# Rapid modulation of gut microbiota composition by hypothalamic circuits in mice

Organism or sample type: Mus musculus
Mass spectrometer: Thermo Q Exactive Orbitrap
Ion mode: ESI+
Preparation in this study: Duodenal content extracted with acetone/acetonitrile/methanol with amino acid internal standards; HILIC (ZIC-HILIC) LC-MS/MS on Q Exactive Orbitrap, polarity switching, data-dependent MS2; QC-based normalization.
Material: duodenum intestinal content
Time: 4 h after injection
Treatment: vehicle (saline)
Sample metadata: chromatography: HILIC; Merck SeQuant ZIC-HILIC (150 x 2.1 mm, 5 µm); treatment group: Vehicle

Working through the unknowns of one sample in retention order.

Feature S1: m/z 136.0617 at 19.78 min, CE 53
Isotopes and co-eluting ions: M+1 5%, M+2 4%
**Main peaks (over 25%)** 119.0354 [C5H3N4+ (loss of NH3)], 136.0619 [precursor]
**Other peaks (up to 25%)** 76.0115, 86.0360, 91.0546, 92.0004, 92.0052, 92.0245 [C4H2N3+ (loss of CH4N2)], 94.0399 [C4H4N3+ (loss of CH2N2)], 95.0609
-> The ion is C5H6N5+. This scan alone may not settle the call. Confidence 0.98.

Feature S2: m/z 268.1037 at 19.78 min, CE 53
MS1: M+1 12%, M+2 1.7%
**Main peaks (over 25%)** 136.0620 [C5H6N5+ protonated adenine]
**Other peaks (up to 25%)** 119.0353 [C5H3N4+], 137.0461 [C5H5N4O+], 163.9782, 231.9843, 268.1039 [precursor]
-> Likely Adenosine, Nc1ncnc2c1ncn2C1OC(CO)C(O)C1O (C10H13N5O4, [M+H]+). Class: Purine nucleosides. Confidence 0.84.
Chance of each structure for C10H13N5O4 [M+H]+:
  Adenosine, Nc1ncnc2c1ncn2C1OC(CO)C(O)C1O, p=84%
  other, p=16%

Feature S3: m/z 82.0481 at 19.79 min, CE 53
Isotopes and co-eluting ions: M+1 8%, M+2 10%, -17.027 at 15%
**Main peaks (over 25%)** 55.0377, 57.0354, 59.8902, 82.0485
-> The ion is C4H5N2+. What was isolated is the M+1 isotope of that ion.

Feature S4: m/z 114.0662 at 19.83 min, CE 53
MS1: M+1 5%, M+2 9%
**Main peaks (over 25%)** 114.0664 [precursor]
**Other peaks (up to 25%)** 72.0446 [C3H6NO+ (loss of CH2N2)], 86.0713 [C3H8N3+ (loss of CO)], 104.0818
-> Likely Creatinine, CN1CC(=O)NC1=N (C4H7N3O, [M+H]+). Confidence 0.71.
Chance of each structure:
  Creatinine, CN1CC(=O)NC1=N as [M+H]+, p=71%
  Creatine, CN(CC(=O)O)C(=N)N as [M+H-H2O]+, p=5%
  other, p=24%

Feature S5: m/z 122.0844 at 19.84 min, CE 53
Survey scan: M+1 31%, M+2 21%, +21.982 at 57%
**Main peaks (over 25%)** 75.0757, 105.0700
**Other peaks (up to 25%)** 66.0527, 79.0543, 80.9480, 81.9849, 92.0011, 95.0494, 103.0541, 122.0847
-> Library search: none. No confident formula. Fragments with one fitting formula: 79.0543 C6H7+.

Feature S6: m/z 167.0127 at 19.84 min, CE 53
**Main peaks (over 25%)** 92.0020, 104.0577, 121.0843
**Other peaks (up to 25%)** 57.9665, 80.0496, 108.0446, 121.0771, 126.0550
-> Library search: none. No confident formula. The spectrum may be mixed.

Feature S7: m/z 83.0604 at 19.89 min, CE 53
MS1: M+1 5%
**Main peaks (over 25%)** 56.0499 [C3H6N+ (loss of HCN)]
**Other peaks (up to 25%)** 53.0522, 53.3928, 61.4638
-> Ion C4H7N2+, likely [M+H]+ of C4H6N2; structure open. Confidence 0.81.
Chance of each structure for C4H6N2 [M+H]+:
  Fomepizole, Cc1cn[nH]c1, p=11%
  1-Methylimidazole, Cn1ccnc1, p=5%
  other, p=84%

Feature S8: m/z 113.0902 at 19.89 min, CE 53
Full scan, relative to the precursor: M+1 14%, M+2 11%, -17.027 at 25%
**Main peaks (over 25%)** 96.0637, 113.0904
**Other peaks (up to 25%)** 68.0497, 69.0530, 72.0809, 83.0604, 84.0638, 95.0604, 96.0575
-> The ion is C5H10N3+. What was isolated is the M+1 isotope of that ion.

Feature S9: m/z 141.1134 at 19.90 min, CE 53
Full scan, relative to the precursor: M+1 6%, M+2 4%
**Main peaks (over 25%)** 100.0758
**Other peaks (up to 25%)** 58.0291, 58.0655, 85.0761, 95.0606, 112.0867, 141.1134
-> The ion is C6H13N4+.

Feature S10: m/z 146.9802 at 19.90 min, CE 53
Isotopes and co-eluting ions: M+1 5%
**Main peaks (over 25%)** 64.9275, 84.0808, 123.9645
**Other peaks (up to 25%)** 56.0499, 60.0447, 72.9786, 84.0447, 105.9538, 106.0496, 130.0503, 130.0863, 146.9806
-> Likely inorganic or metal-containing ion. Confidence 0.80.

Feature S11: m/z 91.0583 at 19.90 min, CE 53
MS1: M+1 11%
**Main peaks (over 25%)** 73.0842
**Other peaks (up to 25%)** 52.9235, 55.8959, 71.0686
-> The ion is C3H8NO2+. What was isolated is the M+1 isotope of that ion.

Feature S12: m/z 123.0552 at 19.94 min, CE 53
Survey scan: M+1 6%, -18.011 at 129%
**Main peaks (over 25%)** 80.0496 [C5H6N+ (loss of HNCO)], 123.0554 [precursor]
**Other peaks (up to 25%)** 53.0390 [C4H5+ (loss of C2H2N2O)], 84.9350, 95.0602 [C5H7N2+ (loss of CO)], 96.0444 [C5H6NO+ (loss of HCN)], 120.9326
-> Likely Nicotinamide, NC(=O)c1cccnc1 (C6H6N2O, [M+H]+). Class: Pyridines and derivatives. Confidence 0.89.
Chance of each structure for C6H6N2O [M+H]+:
  Nicotinamide, NC(=O)c1cccnc1, p=89%
  Isonicotinamide, NC(=O)c1ccncc1, p=4%
  other, p=7%

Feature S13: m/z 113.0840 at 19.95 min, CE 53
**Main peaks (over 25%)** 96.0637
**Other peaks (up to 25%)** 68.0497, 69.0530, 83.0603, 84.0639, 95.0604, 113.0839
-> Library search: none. No confident formula. Fragments with one fitting formula: 68.0497 C4H6N+. The spectrum may be mixed.

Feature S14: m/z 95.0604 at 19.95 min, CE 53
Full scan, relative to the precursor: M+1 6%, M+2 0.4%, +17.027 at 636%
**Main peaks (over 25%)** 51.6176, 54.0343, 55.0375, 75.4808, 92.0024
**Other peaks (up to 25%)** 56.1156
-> The ion is C5H7N2+. Possibly formed in the source. Much of the strong signal is not assigned to this ion.

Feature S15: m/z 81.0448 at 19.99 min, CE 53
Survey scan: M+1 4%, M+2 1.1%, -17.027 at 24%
**Main peaks (over 25%)** 53.9979, 54.0342 [C3H4N+ (loss of HCN)], 81.0449 [precursor]
-> Ion C4H5N2+, likely [M+H]+ of C4H4N2; structure open. Confidence 0.88.
Chance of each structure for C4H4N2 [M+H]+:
  Pyrimidine, c1cncnc1, p=29%
  Pyridazine, c1ccnnc1, p=7%
  Pyrazine, c1cnccn1, p=7%
  other, p=57%

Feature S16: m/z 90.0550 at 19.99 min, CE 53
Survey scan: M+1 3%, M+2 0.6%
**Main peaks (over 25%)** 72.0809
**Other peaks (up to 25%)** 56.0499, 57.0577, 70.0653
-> The ion is C3H8NO2+. Much of the strong signal is not assigned to this ion.

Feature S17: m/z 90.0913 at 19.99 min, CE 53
**Main peaks (over 25%)** 72.0809 [C4H10N+ (loss of H2O)], 90.0915 [precursor]
**Other peaks (up to 25%)** 56.0499, 57.0577, 70.0653
-> Likely Dimethylethanolamine, CN(C)CCO (C4H11NO, [M+H]+). Class: Organonitrogen compounds. Confidence 0.77. The spectrum may be mixed.
Chance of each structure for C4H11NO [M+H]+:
  Dimethylethanolamine, CN(C)CCO, p=77%
  other, p=23%

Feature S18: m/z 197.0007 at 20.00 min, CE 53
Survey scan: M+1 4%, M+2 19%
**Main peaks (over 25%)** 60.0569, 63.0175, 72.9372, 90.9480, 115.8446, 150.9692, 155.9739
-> Likely inorganic or metal-containing ion. Confidence 0.80.

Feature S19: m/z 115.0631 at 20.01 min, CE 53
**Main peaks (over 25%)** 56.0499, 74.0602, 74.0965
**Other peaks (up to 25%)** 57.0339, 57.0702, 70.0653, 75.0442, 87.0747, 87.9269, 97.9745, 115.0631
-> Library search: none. No confident formula. Fragments with one fitting formula: 75.0442 C3H7O2+, 74.0602 C3H8NO+, 70.0653 C4H8N+, 57.0702 C4H9+, 57.0339 C3H5O+, 56.0499 C3H6N+. Often a marker: 70.0653 (proline immonium); isomers are possible. The spectrum may be mixed.

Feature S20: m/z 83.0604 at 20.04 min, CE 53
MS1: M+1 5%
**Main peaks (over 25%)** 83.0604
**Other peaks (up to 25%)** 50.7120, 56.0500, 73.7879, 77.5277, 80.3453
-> The ion is C4H7N2+. This scan alone may not settle the call.

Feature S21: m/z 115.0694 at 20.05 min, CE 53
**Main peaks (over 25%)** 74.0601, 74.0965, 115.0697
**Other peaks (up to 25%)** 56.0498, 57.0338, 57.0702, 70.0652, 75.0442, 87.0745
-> Best ion formula, uncertain: C4H8N3O+. What was isolated is the M+1 isotope of that ion. Confidence 0.82.

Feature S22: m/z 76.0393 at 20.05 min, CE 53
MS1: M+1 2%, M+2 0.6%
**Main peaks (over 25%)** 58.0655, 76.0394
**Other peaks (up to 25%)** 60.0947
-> The ion is C2H6NO2+. This scan alone may not settle the call. Much of the strong signal is not assigned to this ion.

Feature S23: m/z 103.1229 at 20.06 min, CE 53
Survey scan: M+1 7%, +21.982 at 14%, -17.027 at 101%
**Main peaks (over 25%)** 86.0965 [C5H12N+ (loss of NH3)]
**Other peaks (up to 25%)** 58.0655, 62.0604, 69.0700, 86.0601
-> Likely Cadaverine, NCCCCCN (C5H14N2, [M+H]+). Class: Organonitrogen compounds. Confidence 0.74.
Chance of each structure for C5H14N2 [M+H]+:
  Cadaverine, NCCCCCN, p=74%
  other, p=26%

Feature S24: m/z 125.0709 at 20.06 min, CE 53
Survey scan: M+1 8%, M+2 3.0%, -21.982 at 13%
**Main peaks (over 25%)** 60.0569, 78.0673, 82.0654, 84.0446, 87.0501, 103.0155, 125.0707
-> The ion is C6H9N2O+. This scan alone may not settle the call.

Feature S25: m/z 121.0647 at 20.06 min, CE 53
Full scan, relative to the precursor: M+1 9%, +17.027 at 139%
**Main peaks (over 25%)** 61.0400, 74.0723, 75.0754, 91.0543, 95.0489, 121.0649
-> The ion is C8H9O+. Much of the strong signal is not assigned to this ion.
